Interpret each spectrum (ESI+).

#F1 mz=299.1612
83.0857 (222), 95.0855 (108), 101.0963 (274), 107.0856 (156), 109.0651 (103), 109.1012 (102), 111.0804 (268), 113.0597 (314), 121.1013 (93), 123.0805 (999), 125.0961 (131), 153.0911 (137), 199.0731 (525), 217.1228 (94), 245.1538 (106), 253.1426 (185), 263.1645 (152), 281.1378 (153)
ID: By mass alone: 123.0805 C8H11O+, 113.0597 C6H9O2+, 111.0804 C7H11O+, 101.0963 C6H13O+, 83.0857 C6H11+. Tentative formulas, best first: C12H28O6P+ (79% of fragment height). It comes off at 6.2 min.

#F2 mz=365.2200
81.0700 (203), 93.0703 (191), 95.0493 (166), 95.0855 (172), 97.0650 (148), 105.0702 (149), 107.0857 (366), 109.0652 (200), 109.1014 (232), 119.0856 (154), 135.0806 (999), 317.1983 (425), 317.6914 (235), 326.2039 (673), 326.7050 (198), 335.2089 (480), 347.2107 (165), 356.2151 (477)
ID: Mass differences fit H2O to 347.2107, CH2O to 335.2089. By mass alone: 135.0806 C9H11O+, 109.1014 C8H13+, 109.0652 C7H9O+, 107.0857 C8H11+, 81.0700 C6H9+. It comes off at 6.2 min.

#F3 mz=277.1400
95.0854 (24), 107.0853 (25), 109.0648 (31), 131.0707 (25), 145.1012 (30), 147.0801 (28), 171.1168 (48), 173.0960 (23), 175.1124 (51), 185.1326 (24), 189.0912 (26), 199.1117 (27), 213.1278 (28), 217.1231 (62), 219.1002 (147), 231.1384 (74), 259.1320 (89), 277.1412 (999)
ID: Best ion formula, uncertain: C14H22NaO4+. This ion alone may not settle the call. Confidence 0.52. It comes off at 6.3 min.

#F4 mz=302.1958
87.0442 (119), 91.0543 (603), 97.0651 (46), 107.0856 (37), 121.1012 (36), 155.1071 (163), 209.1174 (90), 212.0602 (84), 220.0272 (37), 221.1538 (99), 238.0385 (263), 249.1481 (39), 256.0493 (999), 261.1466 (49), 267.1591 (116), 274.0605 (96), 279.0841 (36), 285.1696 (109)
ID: Mass differences fit NH3 to 285.1696, H2O + NH3 to 267.1591. Best ion formula, uncertain: C15H28NO5+. This scan alone may not settle the call. It comes off at 6.2 min.

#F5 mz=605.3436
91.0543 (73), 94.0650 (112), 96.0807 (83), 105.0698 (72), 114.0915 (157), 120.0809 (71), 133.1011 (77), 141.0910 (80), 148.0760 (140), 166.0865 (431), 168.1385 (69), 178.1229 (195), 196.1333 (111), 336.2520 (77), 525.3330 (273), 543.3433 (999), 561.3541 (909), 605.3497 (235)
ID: Mass differences fit CO2 to 561.3541. Main product ions: 561.3541 C31H49N2O7+, 543.3433 C31H47N2O6+. Best ion formula, uncertain: C32H49N2O9+. Confidence 0.79. It comes off at 6.2 min.

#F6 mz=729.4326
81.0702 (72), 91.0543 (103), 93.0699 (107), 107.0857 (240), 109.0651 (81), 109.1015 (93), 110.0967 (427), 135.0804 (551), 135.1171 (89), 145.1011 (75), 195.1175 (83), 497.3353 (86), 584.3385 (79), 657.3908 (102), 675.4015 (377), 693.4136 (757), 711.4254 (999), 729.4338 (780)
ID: Mass differences fit 2 H2O to 693.4136, 3 H2O to 675.4015. Assigned ions: 693.4136 C40H57N2O8+, 135.0804 C9H11O+. Ion C40H61N2O10+, likely [M+H]+ of C40H60N2O10; structure open. Confidence 0.74. It comes off at 6.3 min.

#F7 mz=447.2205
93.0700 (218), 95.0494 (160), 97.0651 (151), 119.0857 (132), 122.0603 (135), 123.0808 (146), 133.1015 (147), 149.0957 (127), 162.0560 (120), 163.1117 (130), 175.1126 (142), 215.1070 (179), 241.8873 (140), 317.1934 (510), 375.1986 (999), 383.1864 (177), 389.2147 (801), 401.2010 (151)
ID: By mass alone: 133.1015 C10H13+, 123.0808 C8H11O+, 97.0651 C6H9O+, 95.0494 C6H7O+, 93.0700 C7H9+. Tentative formulas, best first: C25H35O5S+ (79% of fragment height). It comes off at 6.2 min.

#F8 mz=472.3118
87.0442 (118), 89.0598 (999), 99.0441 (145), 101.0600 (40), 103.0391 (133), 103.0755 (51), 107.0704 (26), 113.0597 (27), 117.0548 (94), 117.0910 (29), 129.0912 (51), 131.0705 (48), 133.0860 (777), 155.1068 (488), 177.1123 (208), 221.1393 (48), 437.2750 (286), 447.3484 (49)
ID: Mass differences fit H2O + NH3 to 437.2750. Fragment formulas: 437.2750 C21H41O9+, 155.1068 C9H15O2+, 133.0860 C6H13O3+, 89.0598 C4H9O2+. Ion C21H46NO10+, likely [M+NH4]+ of C21H42O10; structure open. Confidence 0.87. It comes off at 6.2 min.

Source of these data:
Organism: Pseudo-nitzschia delicatissima
MS platform: Q-Exactive
Extract: filtered (DOM)
Material: culture dissolved organic matter
Data set: Pseudonitzschia Metabolomes
